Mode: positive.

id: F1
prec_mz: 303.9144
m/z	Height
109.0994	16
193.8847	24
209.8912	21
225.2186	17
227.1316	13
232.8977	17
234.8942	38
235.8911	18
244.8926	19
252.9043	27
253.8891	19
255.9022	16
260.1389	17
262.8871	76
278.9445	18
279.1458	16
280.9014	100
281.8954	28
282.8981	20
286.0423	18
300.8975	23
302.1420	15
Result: Likely inorganic or metal-containing ion. Estimated probability 0.65. tR 401 s.

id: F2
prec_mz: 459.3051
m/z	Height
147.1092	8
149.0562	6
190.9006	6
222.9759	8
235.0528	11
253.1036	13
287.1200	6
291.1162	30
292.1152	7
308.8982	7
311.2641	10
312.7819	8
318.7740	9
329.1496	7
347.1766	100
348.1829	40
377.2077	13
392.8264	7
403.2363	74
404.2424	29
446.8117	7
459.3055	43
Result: Best ion formula, uncertain: C28H44O3P+. This scan alone may not settle the call. tR 358 s.

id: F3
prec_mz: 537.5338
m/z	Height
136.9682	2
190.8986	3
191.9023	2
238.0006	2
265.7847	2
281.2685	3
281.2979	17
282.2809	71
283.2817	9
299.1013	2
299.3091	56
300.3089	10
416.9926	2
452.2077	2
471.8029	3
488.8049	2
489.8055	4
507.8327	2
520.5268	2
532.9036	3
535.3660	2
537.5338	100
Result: Best ion formula, uncertain: C34H69N2O2+. This scan alone may not settle the call. tR 357 s.

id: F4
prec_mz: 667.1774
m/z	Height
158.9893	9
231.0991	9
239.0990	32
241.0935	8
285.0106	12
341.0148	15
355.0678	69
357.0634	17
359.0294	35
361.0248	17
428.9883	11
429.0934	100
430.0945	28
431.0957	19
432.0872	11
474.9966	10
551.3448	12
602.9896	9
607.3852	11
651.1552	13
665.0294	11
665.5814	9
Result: Likely siloxane background ion. This scan alone may not settle the call. Estimated probability 0.93. tR 364 s.

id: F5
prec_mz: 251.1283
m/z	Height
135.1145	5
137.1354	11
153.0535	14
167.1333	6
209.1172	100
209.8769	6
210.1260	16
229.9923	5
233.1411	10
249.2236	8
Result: Composition C14H19O4+; not identified further. This scan alone may not settle the call. tR 230 s.

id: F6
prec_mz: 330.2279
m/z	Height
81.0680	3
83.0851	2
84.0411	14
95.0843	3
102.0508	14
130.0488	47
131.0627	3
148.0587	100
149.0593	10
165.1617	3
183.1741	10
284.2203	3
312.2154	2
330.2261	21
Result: Likely glutamate dodecanoic acid, CCCCCCCCCCCC(=O)NC(CCC(=O)O)C(=O)O or a close isomer (C17H31NO5, [M+H]+). Class: Carboxylic acids and derivatives. Estimated probability 0.89. tR 241 s.
Annotated peaks: m/z 130.0488 C5H8NO3+; m/z 148.0587 C5H10NO4+; m/z 330.2261 precursor
Ranked candidates for C17H31NO5 [M+H]+: glutamate dodecanoic acid, CCCCCCCCCCCC(=O)NC(CCC(=O)O)C(=O)O 0.89; not listed 0.11

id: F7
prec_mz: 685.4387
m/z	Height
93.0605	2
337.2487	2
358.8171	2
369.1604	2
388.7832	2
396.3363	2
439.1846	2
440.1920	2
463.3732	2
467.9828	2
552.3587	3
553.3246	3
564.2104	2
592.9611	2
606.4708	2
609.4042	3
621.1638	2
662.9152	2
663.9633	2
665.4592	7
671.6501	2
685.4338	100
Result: Best ion formula, uncertain: C42H63NaO4P+. This ion alone may not settle the call. tR 377 s.

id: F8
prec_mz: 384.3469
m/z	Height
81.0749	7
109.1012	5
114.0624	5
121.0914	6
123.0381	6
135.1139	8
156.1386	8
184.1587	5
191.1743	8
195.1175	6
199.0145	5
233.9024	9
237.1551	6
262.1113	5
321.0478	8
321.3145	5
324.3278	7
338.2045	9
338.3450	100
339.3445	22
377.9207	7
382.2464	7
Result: Best ion formula, uncertain: C23H46NO3+. This scan alone may not settle the call. tR 329 s.

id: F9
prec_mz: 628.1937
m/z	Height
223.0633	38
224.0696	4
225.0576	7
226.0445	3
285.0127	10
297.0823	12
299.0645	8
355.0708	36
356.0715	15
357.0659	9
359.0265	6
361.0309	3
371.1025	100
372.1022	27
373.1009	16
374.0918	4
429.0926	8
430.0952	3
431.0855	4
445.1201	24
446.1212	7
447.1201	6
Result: Likely siloxane background ion. Estimated probability 0.95. tR 345 s.

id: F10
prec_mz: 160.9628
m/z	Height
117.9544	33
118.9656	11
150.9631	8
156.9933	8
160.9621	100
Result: Likely inorganic or metal-containing ion. Estimated probability 0.80. tR 368 s.

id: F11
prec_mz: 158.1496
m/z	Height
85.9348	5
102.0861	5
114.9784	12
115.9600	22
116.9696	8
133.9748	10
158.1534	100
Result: Likely inorganic or metal-containing ion. This scan alone may not settle the call. Estimated probability 0.62. tR 391 s.

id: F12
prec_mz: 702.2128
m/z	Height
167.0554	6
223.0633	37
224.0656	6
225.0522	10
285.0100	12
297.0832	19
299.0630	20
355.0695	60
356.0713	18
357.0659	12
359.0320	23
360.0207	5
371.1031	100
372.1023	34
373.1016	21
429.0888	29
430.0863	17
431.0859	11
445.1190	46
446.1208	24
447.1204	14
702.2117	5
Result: Likely siloxane background ion. Estimated probability 0.95. tR 363 s.

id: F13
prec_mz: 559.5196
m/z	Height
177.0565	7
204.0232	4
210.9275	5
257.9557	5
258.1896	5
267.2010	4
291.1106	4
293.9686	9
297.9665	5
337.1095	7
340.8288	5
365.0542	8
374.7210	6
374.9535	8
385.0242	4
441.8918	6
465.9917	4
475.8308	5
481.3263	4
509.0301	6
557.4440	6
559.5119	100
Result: Best ion formula, uncertain: C34H68N2NaO2+. This ion alone may not settle the call. tR 357 s.

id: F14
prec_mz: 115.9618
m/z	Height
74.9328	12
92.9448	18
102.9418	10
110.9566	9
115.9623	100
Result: Likely inorganic or metal-containing ion. This scan alone may not settle the call. Estimated probability 0.72. tR 361 s.

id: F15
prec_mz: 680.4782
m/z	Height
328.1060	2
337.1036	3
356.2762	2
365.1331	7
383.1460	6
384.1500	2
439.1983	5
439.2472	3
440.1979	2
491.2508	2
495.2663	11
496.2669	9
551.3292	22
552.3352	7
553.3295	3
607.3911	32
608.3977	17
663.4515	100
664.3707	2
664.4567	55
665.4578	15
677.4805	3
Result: [M+NH4]+ of C42H63O4P, probably Tris(2,4-di-tert-butylphenyl)phosphate, CC(C)(C)c1ccc(OP(=O)(Oc2ccc(C(C)(C)C)cc2C(C)(C)C)Oc2ccc(C(C)(C)C)cc2C(C)(C)C)c(C(C)(C)C)c1. Class: Organic phosphoric acids and derivatives. This scan alone may not settle the call. Estimated probability 0.75. tR 380 s.
Annotated peaks: m/z 439.1983 C26H32O4P+; m/z 663.4515 C42H64O4P+ (loss of NH3); m/z 664.4567 C42H65O4P+•
Ranked candidates for C42H63O4P [M+NH4]+: Tris(2,4-di-tert-butylphenyl)phosphate, CC(C)(C)c1ccc(OP(=O)(Oc2ccc(C(C)(C)C)cc2C(C)(C)C)Oc2ccc(C(C)(C)C)cc2C(C)(C)C)c(C(C)(C)C)c1 0.75; not listed 0.25

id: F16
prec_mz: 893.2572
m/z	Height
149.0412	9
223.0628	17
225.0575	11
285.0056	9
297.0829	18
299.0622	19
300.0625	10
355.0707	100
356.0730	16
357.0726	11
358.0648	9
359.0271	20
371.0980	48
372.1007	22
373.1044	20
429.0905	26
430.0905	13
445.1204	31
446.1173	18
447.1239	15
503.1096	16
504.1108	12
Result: Likely siloxane background ion. This scan alone may not settle the call. Estimated probability 0.93. tR 410 s.

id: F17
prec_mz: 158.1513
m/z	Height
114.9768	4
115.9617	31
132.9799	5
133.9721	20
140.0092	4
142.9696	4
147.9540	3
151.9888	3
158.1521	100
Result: Likely inorganic or metal-containing ion. This scan alone may not settle the call. Estimated probability 0.67. tR 399 s.

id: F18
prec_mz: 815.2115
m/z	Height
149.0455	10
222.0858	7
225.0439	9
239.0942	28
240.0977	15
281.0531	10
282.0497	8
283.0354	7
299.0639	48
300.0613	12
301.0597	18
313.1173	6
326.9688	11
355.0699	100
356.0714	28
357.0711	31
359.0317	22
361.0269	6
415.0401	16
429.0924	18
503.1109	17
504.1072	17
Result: Likely siloxane background ion. Estimated probability 0.95. tR 409 s.

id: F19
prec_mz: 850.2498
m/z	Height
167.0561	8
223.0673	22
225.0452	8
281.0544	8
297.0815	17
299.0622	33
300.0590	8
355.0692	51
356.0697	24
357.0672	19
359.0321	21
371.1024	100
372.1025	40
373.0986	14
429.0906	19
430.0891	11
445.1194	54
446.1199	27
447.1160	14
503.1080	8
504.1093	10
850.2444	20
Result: Likely siloxane background ion. This scan alone may not settle the call. Estimated probability 0.93. tR 410 s.

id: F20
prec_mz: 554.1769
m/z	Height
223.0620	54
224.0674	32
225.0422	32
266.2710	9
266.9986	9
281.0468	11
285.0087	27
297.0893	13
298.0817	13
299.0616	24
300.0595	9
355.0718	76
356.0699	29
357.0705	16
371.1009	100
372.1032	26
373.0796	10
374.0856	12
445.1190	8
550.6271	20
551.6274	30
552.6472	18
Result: Likely siloxane background ion. This scan alone may not settle the call. Estimated probability 0.93. tR 325 s.

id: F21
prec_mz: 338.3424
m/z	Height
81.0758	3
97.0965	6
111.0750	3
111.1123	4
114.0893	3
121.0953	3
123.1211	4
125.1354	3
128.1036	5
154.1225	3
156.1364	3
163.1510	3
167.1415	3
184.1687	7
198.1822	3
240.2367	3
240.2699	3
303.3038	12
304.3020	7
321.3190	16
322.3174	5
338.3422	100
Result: Composition C22H44NO+; not identified further. tR 355 s.

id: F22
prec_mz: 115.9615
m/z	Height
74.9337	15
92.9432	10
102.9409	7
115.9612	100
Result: Likely inorganic or metal-containing ion. Estimated probability 0.80. tR 400 s.

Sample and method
Organism or sample type: Homo sapiens
Mass spectrometer: maXis
Material: urine
Clinical group: healthy
Data set: DrugMetabolism
Accession: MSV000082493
